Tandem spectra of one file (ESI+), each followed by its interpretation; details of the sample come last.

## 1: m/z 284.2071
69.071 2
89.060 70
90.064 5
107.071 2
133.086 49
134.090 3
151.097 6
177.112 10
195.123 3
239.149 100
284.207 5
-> Tentatively 3,6,9,12,15-Pentaoxaheptadecan-1-ol, CCOCCOCCOCCOCCOCCO (C12H26O6, [M+NH4]+). Confidence 0.54. Elutes at 30 s.
Annotated peaks: 89.060 = C4H9O2+ (loss of C8H21NO4); 133.086 = C6H13O3+ (loss of C6H17NO3); 151.097 = C6H15O4+ (loss of C6H15NO2); 239.149 = C10H23O6+ (loss of C2H7N); 284.207 = C12H30NO6+ (precursor)
Ranked candidates for C12H26O6 [M+NH4]+: 3,6,9,12,15-Pentaoxaheptadecan-1-ol, CCOCCOCCOCCOCCOCCO: 54%; none of these: 46%

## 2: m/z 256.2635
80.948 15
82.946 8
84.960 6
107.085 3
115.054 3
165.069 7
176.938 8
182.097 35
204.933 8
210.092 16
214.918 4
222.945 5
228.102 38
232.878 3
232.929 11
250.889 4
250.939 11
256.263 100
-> Ion formula probably C16H34NO+. This spectrum alone may not be enough to confirm it. Much of the strong signal is not assigned to this ion. Elutes at 112 s.

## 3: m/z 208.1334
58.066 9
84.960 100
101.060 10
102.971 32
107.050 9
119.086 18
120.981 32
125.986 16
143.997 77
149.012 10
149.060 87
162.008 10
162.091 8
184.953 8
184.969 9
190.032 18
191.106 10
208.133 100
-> Ion formula probably C12H18NO2+. This spectrum alone may not be enough to confirm it. Much of the strong signal is not assigned to this ion. Elutes at 83 s.

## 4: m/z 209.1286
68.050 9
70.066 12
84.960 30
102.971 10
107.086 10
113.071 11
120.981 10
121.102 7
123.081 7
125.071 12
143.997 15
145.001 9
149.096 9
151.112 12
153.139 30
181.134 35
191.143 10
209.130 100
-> Ion formula probably C11H17N2O2+. This spectrum alone may not be enough to confirm it. Confidence 0.64. Elutes at 144 s.
Annotated peaks: 68.050 = C4H6N+ (loss of C7H11NO2); 70.066 = C4H8N+ (loss of C7H9NO2); 107.086 = C8H11+ (loss of C3H6N2O2); 113.071 = C5H9N2O+ (loss of C6H8O); 121.102 = C9H13+ (loss of C2H4N2O2); 123.081 = C8H11O+ (loss of C3H6N2O); 125.071 = C6H9N2O+ (loss of C5H8O); 149.096 = C10H13O+ (loss of CH4N2O); 151.112 = C10H15O+ (loss of CH2N2O); 153.139 = C9H17N2+ (loss of C2O2); 181.134 = C10H17N2O+ (loss of CO); 209.130 = C11H17N2O2+ (precursor)

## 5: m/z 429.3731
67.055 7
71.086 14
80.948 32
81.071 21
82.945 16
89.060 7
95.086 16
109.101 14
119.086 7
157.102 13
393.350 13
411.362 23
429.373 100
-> Ion C29H49O2+, likely [M+H]+ of C29H48O2; structure open. Confidence 0.79. Elutes at 158 s.
Annotated peaks: 67.055 = C5H7+; 71.086 = C5H11+; 81.071 = C6H9+; 95.086 = C7H11+; 109.101 = C8H13+; 119.086 = C9H11+; 157.102 = C12H13+; 411.362 = C29H47O+ (loss of H2O); 429.373 = C29H49O2+ (precursor)
Ranked candidates for C29H48O2 [M+H]+: CCC(CCC(C)C1CCC2C3C(=O)C=C4CC(O)CCC4(C)C3CCC12C)C(C)C: 38%; CCC(CCC(C)C1CCC2C3C(C=O)=C4CC(O)CCC4(C)C3CCC12C)C(C)C: 8%; CC(C)CCCC(C)C1CCC2(C)C3C(=O)CC4C(C)C(O)CCC45CC35CCC12C: 7%; CC(C)C(C)CCCC(C)C1CCC2C3CC=C4CC(=O)C(O)CC4(C)C3CCC12C: 6%; none of these: 41%

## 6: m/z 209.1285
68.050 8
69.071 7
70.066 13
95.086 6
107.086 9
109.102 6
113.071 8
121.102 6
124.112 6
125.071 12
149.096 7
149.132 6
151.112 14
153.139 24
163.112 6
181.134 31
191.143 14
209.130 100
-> Ion formula probably C11H17N2O2+. Confidence 0.54. Elutes at 59 s.
Annotated peaks: 68.050 = C4H6N+ (loss of C7H11NO2); 69.071 = C5H9+ (loss of C6H8N2O2); 70.066 = C4H8N+ (loss of C7H9NO2); 95.086 = C7H11+ (loss of C4H6N2O2); 107.086 = C8H11+ (loss of C3H6N2O2); 109.102 = C8H13+ (loss of C3H4N2O2); 113.071 = C5H9N2O+ (loss of C6H8O); 121.102 = C9H13+ (loss of C2H4N2O2); 124.112 = C8H14N+ (loss of C3H3NO2); 125.071 = C6H9N2O+ (loss of C5H8O); 149.096 = C10H13O+ (loss of CH4N2O); 151.112 = C10H15O+ (loss of CH2N2O); 153.139 = C9H17N2+ (loss of C2O2); 181.134 = C10H17N2O+ (loss of CO); 209.130 = C11H17N2O2+ (precursor)

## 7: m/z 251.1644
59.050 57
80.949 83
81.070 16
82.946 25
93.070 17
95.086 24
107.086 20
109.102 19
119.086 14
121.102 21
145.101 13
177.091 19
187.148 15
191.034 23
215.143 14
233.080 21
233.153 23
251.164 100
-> Ion C15H23O3+, likely [M+H]+ of C15H22O3; structure open. Confidence 0.93. Elutes at 114 s.
Annotated peaks: 59.050 = C3H7O+ (loss of C12H16O2); 81.070 = C6H9+ (loss of C9H14O3); 93.070 = C7H9+ (loss of C8H14O3); 95.086 = C7H11+ (loss of C8H12O3); 107.086 = C8H11+ (loss of C7H12O3); 109.102 = C8H13+ (loss of C7H10O3); 119.086 = C9H11+ (loss of C6H12O3); 121.102 = C9H13+ (loss of C6H10O3); 145.101 = C11H13+ (loss of C4H10O3); 177.091 = C11H13O2+ (loss of C4H10O); 187.148 = C14H19+ (loss of CH2O2 + H2O); 215.143 = C15H19O+ (loss of 2 H2O); 251.164 = C15H23O3+ (precursor)

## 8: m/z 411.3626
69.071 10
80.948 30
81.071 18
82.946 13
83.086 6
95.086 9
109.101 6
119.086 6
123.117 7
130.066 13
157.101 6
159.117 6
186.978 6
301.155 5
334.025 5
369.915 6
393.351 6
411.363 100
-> Ion formula probably C29H47O+. A better scan would help confirm this. Elutes at 80 s.

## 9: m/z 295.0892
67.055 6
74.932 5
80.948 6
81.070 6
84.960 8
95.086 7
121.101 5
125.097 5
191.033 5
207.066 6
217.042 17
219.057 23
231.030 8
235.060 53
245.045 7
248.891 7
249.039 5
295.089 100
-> Neutral losses: C6H6 to 217.042. Low-mass fragments fit 95.086 C7H11+, 81.070 C6H9+, 67.055 C5H7+. No formula scored well. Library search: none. Elutes at 79 s.

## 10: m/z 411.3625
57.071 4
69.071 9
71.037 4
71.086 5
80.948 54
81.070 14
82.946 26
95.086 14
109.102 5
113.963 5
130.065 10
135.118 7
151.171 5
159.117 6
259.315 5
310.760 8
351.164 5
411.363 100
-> Ion formula probably C29H47O+. Another ion of the same compound would help confirm this. Elutes at 140 s.

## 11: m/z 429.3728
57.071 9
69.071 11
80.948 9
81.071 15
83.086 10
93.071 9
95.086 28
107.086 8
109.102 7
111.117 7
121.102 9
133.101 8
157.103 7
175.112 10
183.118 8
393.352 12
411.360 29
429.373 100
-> Ion C29H49O2+, likely [M+H]+ of C29H48O2; structure open. Confidence 0.82. Elutes at 63 s.
Annotated peaks: 57.071 = C4H9+; 69.071 = C5H9+; 81.071 = C6H9+; 83.086 = C6H11+; 93.071 = C7H9+; 95.086 = C7H11+; 107.086 = C8H11+; 109.102 = C8H13+; 111.117 = C8H15+; 121.102 = C9H13+; 133.101 = C10H13+; 175.112 = C12H15O+; 183.118 = C14H15+; 393.352 = C29H45+ (loss of 2 H2O); 429.373 = C29H49O2+ (precursor)
Ranked candidates for C29H48O2 [M+H]+: CCC(CCC(C)C1CCC2C3C(=O)C=C4CC(O)CCC4(C)C3CCC12C)C(C)C: 20%; Stigmastane-3,6-dione, CCC(CCC(C)C1CCC2C3CC(=O)C4CC(=O)CCC4(C)C3CCC12C)C(C)C: 16%; CCC(CCC(C)C1CCC2C3C(C=O)=C4CC(O)CCC4(C)C3CCC12C)C(C)C: 11%; CC(C)C(C)CCCC(C)C1CCC2C3CC=C4CC(=O)C(O)CC4(C)C3CCC12C: 4%; CCC(CCC(C)C1CCC2C3C(=O)C(=O)C4CCCCC4(C)C3CCC12C)C(C)C: 4%; none of these: 45%

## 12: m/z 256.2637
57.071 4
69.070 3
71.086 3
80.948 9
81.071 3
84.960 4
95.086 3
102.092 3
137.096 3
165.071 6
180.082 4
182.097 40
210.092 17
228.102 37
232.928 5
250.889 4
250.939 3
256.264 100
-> Ion formula probably C16H34NO+. This spectrum alone may not be enough to confirm it. Elutes at 54 s.

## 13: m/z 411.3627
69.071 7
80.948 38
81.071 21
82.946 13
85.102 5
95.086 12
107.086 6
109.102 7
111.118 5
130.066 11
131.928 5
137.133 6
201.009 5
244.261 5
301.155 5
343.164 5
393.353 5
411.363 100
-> Ion formula C29H47O+; adduct and structure open. Another ion of the same compound would help confirm this. Elutes at 104 s.

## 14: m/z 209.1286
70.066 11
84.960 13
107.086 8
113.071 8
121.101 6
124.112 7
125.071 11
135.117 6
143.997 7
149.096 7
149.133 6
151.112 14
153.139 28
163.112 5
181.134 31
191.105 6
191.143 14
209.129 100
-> Ion formula probably C11H17N2O2+. Confidence 0.54. Elutes at 108 s.
Annotated peaks: 70.066 = C4H8N+ (loss of C7H9NO2); 107.086 = C8H11+ (loss of C3H6N2O2); 113.071 = C5H9N2O+ (loss of C6H8O); 121.101 = C9H13+ (loss of C2H4N2O2); 124.112 = C8H14N+ (loss of C3H3NO2); 125.071 = C6H9N2O+ (loss of C5H8O); 135.117 = C10H15+ (loss of CH2N2O2); 149.096 = C10H13O+ (loss of CH4N2O); 151.112 = C10H15O+ (loss of CH2N2O); 153.139 = C9H17N2+ (loss of C2O2); 181.134 = C10H17N2O+ (loss of CO); 209.129 = C11H17N2O2+ (precursor)

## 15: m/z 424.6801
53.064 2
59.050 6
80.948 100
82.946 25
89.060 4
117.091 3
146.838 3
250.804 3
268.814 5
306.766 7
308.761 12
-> Reads as inorganic or metal-containing ion. Confidence 0.80. Elutes at 150 s.

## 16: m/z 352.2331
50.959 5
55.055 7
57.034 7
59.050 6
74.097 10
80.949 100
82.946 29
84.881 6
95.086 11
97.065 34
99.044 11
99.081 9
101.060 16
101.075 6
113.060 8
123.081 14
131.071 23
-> Ion formula probably C16H34NO7+. This spectrum alone may not be enough to confirm it. Much of the strong signal is not assigned to this ion. Elutes at 152 s.

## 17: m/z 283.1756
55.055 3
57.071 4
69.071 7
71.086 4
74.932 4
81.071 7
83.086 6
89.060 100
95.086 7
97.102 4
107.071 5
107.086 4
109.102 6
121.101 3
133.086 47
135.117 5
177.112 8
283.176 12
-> Likely Hexaethylene glycol, OCCOCCOCCOCCOCCOCCO (C12H26O7, [M+H]+). Confidence 0.89. Elutes at 33 s.
Annotated peaks: 57.071 = C4H9+; 69.071 = C5H9+; 81.071 = C6H9+; 83.086 = C6H11+; 89.060 = C4H9O2+ (*CCOCCO); 95.086 = C7H11+ (loss of C5H16O7); 107.071 = C4H11O3+ (*OCCOCCO); 109.102 = C8H13+ (loss of C4H14O7); 133.086 = C6H13O3+ (*CCOCCOCCO); 135.117 = C10H15+ (loss of C2H12O7); 177.112 = C8H17O4+ (*CCOCCOCCOCCO); 283.176 = C12H27O7+ (precursor)
Ranked candidates for C12H26O7 [M+H]+: Hexaethylene glycol, OCCOCCOCCOCCOCCOCCO: 89%; none of these: 11%

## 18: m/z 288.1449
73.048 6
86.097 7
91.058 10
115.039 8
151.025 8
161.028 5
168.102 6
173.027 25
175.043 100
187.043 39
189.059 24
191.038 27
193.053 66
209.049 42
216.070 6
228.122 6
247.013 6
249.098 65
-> Low-mass fragments fit 115.039 C5H7O3+, 86.097 C5H12N+. No formula scored well. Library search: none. Elutes at 42 s.

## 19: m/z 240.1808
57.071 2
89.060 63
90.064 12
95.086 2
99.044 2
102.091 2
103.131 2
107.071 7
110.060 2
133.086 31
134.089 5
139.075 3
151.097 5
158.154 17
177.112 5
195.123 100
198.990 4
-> Tentatively 3,6,9,12-Tetraoxatetradecan-1-ol, CCOCCOCCOCCOCCO (C10H22O5, [M+NH4]+). Likely class: Organooxygen compounds. Confidence 0.57. Elutes at 28 s.
Annotated peaks: 89.060 = C4H9O2+ (loss of C6H17NO3); 107.071 = C4H11O3+ (loss of C6H15NO2); 151.097 = C6H15O4+ (loss of C4H11NO); 158.154 = C9H20NO+ (loss of CH6O4); 177.112 = C8H17O4+ (loss of C2H9NO); 195.123 = C8H19O5+ (loss of C2H7N)
Ranked candidates for C10H22O5 [M+NH4]+: 3,6,9,12-Tetraoxatetradecan-1-ol, CCOCCOCCOCCOCCO: 57%; none of these: 43%

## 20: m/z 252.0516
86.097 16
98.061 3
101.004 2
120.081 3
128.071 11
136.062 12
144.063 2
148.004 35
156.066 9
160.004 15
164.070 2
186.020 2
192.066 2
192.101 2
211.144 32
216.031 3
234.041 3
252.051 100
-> Likely TES, O=S(=O)(O)CCNC(CO)(CO)CO (C6H15NO6S, [M+Na]+). Likely class: Organic sulfonic acids and derivatives. Another ion of the same compound would help confirm this. Confidence 0.88. Elutes at 23 s.
Annotated peaks: 86.097 = C5H12N+ (loss of CH3NaO6S); 98.061 = C5H8NO+ (loss of CH7NaO5S); 101.004 = C2H6NaOS+ (loss of C4H9NO5); 128.071 = C6H10NO2+ (loss of H5NaO4S); 144.063 = C4H11NNaO3+ (loss of C2H4O3S); 148.004 = C2H7NNaO3S+ (loss of C4H8O3); 160.004 = C3H7NNaO3S+ (loss of C3H8O3); 234.041 = C6H13NNaO5S+ (loss of H2O); 252.051 = C6H15NNaO6S+ (precursor)

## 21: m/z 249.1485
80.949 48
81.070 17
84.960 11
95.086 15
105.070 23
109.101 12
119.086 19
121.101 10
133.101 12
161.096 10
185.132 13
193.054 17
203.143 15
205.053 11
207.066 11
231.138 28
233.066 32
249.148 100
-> Neutral losses: H2O to 231.138, CH2O2 to 203.143, CH2O2 + H2O to 185.132. Low-mass fragments fit 133.101 C10H13+, 121.101 C9H13+, 119.086 C9H11+, 109.101 C8H13+, 105.070 C8H9+, 95.086 C7H11+, 81.070 C6H9+. No formula scored well. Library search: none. Elutes at 67 s.

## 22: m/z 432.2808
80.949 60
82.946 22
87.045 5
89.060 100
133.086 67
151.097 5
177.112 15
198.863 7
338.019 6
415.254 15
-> Likely Nonaethylene glycol, OCCOCCOCCOCCOCCOCCOCCOCCOCCO (C18H38O10, [M+NH4]+). Likely class: Organooxygen compounds. Confidence 0.84. Elutes at 118 s.
Annotated peaks: 87.045 = C4H7O2+; 89.060 = C4H9O2+ (*CCOCCO); 133.086 = C6H13O3+ (*CCOCCOCCO); 151.097 = C6H15O4+ (*OCCOCCOCCO); 177.112 = C8H17O4+ (*CCOCCOCCOCCO); 415.254 = C18H39O10+ (loss of NH3)
Ranked candidates for C18H38O10 [M+NH4]+: Nonaethylene glycol, OCCOCCOCCOCCOCCOCCOCCOCCOCCO: 84%; none of these: 16%

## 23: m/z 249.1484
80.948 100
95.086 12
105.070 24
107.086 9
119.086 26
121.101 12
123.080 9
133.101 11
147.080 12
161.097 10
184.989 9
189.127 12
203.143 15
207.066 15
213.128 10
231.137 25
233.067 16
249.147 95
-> Neutral losses: 2 H2O to 213.128, CH2O2 to 203.143, C2H4O2 to 189.127. Low-mass fragments fit 133.101 C10H13+, 121.101 C9H13+, 119.086 C9H11+, 107.086 C8H11+, 105.070 C8H9+, 95.086 C7H11+. No formula scored well. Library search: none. Elutes at 115 s.

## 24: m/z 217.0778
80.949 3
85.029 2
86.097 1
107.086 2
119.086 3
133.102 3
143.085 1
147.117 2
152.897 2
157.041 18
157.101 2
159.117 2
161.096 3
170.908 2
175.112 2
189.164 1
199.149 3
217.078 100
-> Ion formula probably C13H14OP+. Elutes at 142 s.

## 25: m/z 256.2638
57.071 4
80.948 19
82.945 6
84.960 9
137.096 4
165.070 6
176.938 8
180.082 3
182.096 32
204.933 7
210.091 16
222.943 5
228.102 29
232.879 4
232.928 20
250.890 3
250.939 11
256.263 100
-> Ion formula probably C16H34NO+. This spectrum alone may not be enough to confirm it. Much of the strong signal is not assigned to this ion. Elutes at 149 s.

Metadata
Instrument: Q Exactive
Run details: run type: standard; material: phenylalanine-conjugated bile acid standard
Title: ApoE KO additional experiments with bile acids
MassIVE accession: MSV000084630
